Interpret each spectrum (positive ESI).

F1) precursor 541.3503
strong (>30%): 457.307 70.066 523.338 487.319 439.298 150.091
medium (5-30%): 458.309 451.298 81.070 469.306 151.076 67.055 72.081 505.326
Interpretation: Ion formula probably C28H49N2O8+. Estimated probability 0.59. RT = 230 s

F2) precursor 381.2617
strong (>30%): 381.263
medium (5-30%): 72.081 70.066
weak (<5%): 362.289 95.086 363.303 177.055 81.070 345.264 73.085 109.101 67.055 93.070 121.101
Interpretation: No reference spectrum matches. Formula: undetermined. By mass alone: 95.086 C7H11+, 72.081 C4H10N+, 70.066 C4H8N+. Possible markers: 70.066 (proline immonium). RT = 233 s

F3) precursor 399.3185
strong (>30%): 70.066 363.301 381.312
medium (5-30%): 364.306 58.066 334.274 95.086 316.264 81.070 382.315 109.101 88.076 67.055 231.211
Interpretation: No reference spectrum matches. Formula: undetermined. By mass alone: 95.086 C7H11+, 70.066 C4H8N+, 58.066 C3H8N+. Possible markers: 70.066 (proline immonium). RT = 235 s

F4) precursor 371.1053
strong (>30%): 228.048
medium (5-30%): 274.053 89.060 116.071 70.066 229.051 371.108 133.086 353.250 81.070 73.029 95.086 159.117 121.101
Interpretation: Ion formula probably C19H19N2O4S+. Class: Carboxylic acids and derivatives. Estimated probability 0.70. RT = 235 s

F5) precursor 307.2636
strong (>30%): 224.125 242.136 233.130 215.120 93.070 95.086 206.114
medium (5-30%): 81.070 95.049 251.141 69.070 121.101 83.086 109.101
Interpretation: Ion formula probably C20H35O2+. Much of the strong signal is not assigned to this ion. RT = 237 s

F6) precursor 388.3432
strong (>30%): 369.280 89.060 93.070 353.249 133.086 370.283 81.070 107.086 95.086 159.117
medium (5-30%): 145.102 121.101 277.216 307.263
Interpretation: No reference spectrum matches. Formula: undetermined. By mass alone: 93.070 C7H9+, 89.060 C4H9O2+, 81.070 C6H9+. Possible markers: 89.060 (polyethylene glycol unit). RT = 238 s

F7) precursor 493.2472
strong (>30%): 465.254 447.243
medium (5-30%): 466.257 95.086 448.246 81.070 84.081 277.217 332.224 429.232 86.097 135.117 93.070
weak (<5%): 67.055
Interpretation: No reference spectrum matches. Candidate ion formulas, none certain: C32H33N2O3+ (87% of fragment height). Neutral losses: CO to 465.254, CH2O2 to 447.243. By mass alone: 95.086 C7H11+, 84.081 C5H10N+, 81.070 C6H9+. RT = 239 s

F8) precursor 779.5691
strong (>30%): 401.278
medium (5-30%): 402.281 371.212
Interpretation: Ion formula probably C44H76N4NaO6+. Another ion of the same compound would help confirm this. Estimated probability 0.54. RT = 239 s

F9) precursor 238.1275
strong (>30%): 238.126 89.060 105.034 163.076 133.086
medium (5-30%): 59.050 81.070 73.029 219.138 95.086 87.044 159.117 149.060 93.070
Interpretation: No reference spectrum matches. Formula: undetermined. By mass alone: 133.086 C6H13O3+, 89.060 C4H9O2+, 59.050 C3H7O+. Possible markers: 133.086 (polyethylene glycol unit), 89.060 (polyethylene glycol unit). RT = 240 s

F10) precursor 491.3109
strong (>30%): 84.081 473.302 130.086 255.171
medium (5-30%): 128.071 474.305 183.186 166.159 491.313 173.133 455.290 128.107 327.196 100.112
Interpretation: Ion formula probably C27H43N2O6+. Estimated probability 0.77. RT = 241 s

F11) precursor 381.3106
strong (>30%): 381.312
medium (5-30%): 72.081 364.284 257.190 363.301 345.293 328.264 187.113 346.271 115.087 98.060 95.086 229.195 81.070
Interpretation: C22H41N2O3+; most likely C22H40N2O3 as [M+H]+. No structure assigned. This scan alone may not settle the call. Estimated probability 0.81. RT = 242 s

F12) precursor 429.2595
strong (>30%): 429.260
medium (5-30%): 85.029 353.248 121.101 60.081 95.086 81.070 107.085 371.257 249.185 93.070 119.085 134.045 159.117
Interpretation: [M+Na]+ of C24H38O5; a weak lead is 3-alpha-7-beta-12-keto, CC(CCC(=O)O)C1CCC2C3C(O)CC4CC(O)CCC4(C)C3CC(=O)C12C or something close to it. Another ion of the same compound would help confirm this. Estimated probability 0.51. RT = 243 s

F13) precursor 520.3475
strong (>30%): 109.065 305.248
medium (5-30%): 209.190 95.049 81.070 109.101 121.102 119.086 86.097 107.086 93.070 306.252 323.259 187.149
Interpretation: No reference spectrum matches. Formula: undetermined. By mass alone: 109.065 C7H9O+, 95.049 C6H7O+, 81.070 C6H9+. RT = 245 s

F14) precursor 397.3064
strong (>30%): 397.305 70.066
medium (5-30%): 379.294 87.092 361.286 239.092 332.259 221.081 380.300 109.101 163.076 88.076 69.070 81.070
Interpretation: Ion formula probably C22H41N2O4+. Estimated probability 0.73. RT = 248 s

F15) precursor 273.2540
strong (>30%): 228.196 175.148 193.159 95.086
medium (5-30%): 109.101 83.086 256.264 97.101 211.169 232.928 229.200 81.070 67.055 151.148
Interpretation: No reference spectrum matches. Candidate ion formulas, none certain: C15H33N2O2+ (53% of fragment height). Neutral losses: C2H7N to 228.196. By mass alone: 109.101 C8H13+, 95.086 C7H11+, 83.086 C6H11+. RT = 249 s

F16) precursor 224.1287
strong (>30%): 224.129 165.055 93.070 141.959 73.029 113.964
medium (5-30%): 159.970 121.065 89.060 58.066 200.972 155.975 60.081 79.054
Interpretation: Ion formula probably C12H18NO3+. Estimated probability 0.85. RT = 249 s

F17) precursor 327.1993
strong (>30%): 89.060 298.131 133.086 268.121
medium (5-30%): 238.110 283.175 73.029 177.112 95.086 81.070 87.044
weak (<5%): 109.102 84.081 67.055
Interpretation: Likely heptaethylene glycol, OCCOCCOCCOCCOCCOCCOCCO (C14H30O8, [M+H]+). Estimated probability 0.79. RT = 250 s.
Possible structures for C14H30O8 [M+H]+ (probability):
  heptaethylene glycol, OCCOCCOCCOCCOCCOCCOCCO 0.79
  none of these 0.21

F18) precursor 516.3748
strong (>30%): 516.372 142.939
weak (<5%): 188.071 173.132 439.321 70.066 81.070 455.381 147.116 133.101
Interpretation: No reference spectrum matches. Formula: undetermined. By mass alone: 173.132 C13H17+, 70.066 C4H8N+. RT = 254 s

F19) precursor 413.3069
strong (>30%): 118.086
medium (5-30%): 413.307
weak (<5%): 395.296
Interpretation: Composition C27H41O3+; not identified further. Much of the strong signal is not assigned to this ion. RT = 255 s

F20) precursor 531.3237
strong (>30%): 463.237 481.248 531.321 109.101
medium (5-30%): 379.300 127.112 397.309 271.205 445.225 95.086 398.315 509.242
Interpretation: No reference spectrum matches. Formula: undetermined. By mass alone: 127.112 C8H15O+, 109.101 C8H13+, 95.086 C7H11+. RT = 256 s

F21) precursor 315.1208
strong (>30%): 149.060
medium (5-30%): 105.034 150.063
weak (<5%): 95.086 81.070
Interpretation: [M+H]+ of C18H18O5; best candidate, uncertain: Diethylene glycol dibenzoate, O=C(OCCOCCOC(=O)c1ccccc1)c1ccccc1. Estimated probability 0.52. RT = 258 s.
Possible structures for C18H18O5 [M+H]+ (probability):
  Diethylene glycol dibenzoate, O=C(OCCOCCOC(=O)c1ccccc1)c1ccccc1 0.52
  none of these 0.48

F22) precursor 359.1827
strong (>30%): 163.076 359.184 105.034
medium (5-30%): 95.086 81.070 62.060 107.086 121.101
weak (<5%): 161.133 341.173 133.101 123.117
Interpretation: C19H28NaO5+; most likely C19H28O5 as [M+Na]+. No structure assigned. Estimated probability 0.88. RT = 261 s

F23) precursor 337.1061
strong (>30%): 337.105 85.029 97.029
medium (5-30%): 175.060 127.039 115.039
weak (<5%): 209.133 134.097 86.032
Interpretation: Ion formula probably C18H18NaO5+. This scan alone may not settle the call. Estimated probability 0.55. RT = 261 s

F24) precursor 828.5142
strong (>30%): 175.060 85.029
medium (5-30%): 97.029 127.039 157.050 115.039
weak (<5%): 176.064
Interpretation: C43H74NO14+; most likely C43H70O14 as [M+NH4]+. No structure assigned. Estimated probability 0.88. RT = 263 s

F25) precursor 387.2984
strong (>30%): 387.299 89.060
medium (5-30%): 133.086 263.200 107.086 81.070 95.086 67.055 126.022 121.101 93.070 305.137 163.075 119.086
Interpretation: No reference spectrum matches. Formula: undetermined. By mass alone: 107.086 C8H11+, 89.060 C4H9O2+, 81.070 C6H9+. Possible markers: 89.060 (polyethylene glycol unit). RT = 263 s

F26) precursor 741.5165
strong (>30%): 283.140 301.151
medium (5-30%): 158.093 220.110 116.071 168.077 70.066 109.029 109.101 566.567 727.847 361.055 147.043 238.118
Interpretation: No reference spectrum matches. Formula: undetermined. By mass alone: 116.071 C5H10NO2+, 109.029 C6H5O2+, 70.066 C4H8N+. RT = 266 s

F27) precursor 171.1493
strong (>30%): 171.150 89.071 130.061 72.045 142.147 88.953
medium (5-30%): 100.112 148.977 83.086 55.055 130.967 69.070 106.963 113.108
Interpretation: C9H19N2O+; most likely C9H18N2O as [M+H]+. No structure assigned. Estimated probability 0.79. RT = 270 s.
Possible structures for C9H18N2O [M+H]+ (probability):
  2-amino-N-cyclohexylpropanamide, CC(N)C(=O)NC1CCCCC1 0.24
  1-Cyclohexyl-3-ethylurea, CCNC(=O)NC1CCCCC1 0.12
  none of these 0.64

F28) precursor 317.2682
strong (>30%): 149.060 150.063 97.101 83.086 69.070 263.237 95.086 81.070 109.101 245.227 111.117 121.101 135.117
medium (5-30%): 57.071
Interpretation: Composition C18H37O4+; not identified further. Class: Fatty Acyls. Estimated probability 1.00. RT = 272 s

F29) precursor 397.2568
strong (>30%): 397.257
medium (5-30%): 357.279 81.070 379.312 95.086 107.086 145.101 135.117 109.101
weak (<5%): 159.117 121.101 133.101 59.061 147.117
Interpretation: Ion formula probably C20H38NaO6+. Another ion of the same compound would help confirm this. Estimated probability 0.60. RT = 275 s

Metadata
Source: Mus musculus
Mass spectrometer: QExactive
Study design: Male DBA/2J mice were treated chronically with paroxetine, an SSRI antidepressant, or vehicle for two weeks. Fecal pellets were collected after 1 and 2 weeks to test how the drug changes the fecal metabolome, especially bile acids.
Run details: material: feces; strain: DBA/2J; time: 1 week
Study: Mouse Paroxetine administration
Accession: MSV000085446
